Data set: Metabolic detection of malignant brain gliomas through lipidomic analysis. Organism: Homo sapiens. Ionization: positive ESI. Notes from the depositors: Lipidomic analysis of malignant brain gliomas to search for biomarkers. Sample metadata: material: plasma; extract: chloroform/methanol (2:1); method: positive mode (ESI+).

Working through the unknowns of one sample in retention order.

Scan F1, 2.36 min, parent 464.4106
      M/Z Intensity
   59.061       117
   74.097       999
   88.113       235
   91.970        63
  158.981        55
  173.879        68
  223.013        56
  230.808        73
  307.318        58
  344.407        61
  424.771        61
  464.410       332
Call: Ranked ion formulas (unconfirmed): C29H54NO3+ 0.70. Top candidate: [M+H]+ of C29H53NO3. If C29H54NO3+: fragments: 88.113 C5H14N+, 74.097 C4H12N+.

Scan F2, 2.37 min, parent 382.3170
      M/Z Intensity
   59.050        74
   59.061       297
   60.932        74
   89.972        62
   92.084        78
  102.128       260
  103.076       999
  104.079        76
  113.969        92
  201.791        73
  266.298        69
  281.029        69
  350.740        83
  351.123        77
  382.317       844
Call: Small ions: 103.076 C5H11O2+, 102.128 C6H16N+.

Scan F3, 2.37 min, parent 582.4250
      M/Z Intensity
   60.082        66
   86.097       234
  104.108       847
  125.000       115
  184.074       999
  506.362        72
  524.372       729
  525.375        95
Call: Small ions: 104.108 C5H14NO+, 86.097 C5H12N+.

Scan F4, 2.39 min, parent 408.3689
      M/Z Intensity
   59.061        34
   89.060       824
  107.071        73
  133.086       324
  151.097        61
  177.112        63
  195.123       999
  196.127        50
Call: Tentatively 2-[2-[2-(2-tetradecoxyethoxy)ethoxy]ethoxy]ethanol, CCCCCCCCCCCCCCOCCOCCOCCOCCO or a related isomer (C22H46O5, [M+NH4]+). Class: Organooxygen compounds.
Ranked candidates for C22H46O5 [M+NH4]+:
0.64 2-[2-[2-(2-tetradecoxyethoxy)ethoxy]ethoxy]ethanol, CCCCCCCCCCCCCCOCCOCCOCCOCCO
0.36 something else
Annotated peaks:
107.071 C4H11O3+
151.097 C6H15O4+
195.123 C8H19O5+

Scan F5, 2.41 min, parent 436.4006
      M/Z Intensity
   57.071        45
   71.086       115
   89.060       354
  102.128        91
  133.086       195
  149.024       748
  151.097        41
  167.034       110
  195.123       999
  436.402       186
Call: Ion formula probably C24H54NO5+.
Annotated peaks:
57.071 C4H9+
71.086 C5H11+
151.097 C6H15O4+
195.123 C8H19O5+
436.402 C24H54NO5+ (precursor)

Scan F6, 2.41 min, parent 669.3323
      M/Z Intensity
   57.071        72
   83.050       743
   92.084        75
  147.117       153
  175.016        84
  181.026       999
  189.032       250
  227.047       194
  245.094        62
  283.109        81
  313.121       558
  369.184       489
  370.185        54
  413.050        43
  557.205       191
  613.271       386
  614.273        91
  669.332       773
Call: C34H55O9P2+; most likely C34H54O9P2 as [M+H]+. No structure assigned.
Ranked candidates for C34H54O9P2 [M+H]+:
0.19 COP(=O)(OCC1(CO)COP(=O)(Oc2ccc(C(C)(C)C)cc2C(C)(C)C)OC1)Oc1ccc(C(C)(C)C)cc1C(C)(C)C (in silico)
0.81 something else
Annotated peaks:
57.071 C4H9+
83.050 C5H7O+
147.117 C11H15+
175.016 C6H8O4P+
181.026 C5H10O5P+
189.032 C7H10O4P+
245.094 C11H18O4P+
313.121 C15H22O5P+
369.184 C19H30O5P+
613.271 C30H47O9P2+
669.332 C34H55O9P2+ (precursor)

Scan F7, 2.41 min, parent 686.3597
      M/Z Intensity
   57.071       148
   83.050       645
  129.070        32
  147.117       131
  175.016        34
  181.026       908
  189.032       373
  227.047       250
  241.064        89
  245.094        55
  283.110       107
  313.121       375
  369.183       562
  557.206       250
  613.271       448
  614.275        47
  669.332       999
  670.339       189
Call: C34H58NO9P2+; most likely C34H54O9P2 as [M+NH4]+. No structure assigned.
Annotated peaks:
57.071 C4H9+
83.050 C5H7O+
147.117 C11H15+
181.026 C5H10O5P+
189.032 C7H10O4P+
227.047 C10H12O4P+
241.064 C11H14O4P+
313.121 C15H22O5P+
369.183 C19H30O5P+
613.271 C30H47O9P2+

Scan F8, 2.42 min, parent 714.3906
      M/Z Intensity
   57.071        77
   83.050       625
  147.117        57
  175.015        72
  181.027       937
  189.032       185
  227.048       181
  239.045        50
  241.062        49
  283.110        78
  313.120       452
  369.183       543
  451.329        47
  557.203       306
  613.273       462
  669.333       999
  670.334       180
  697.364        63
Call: Mass differences fit C2H7N to 669.333. Small ions: 147.117 C11H15+, 83.050 C5H7O+.
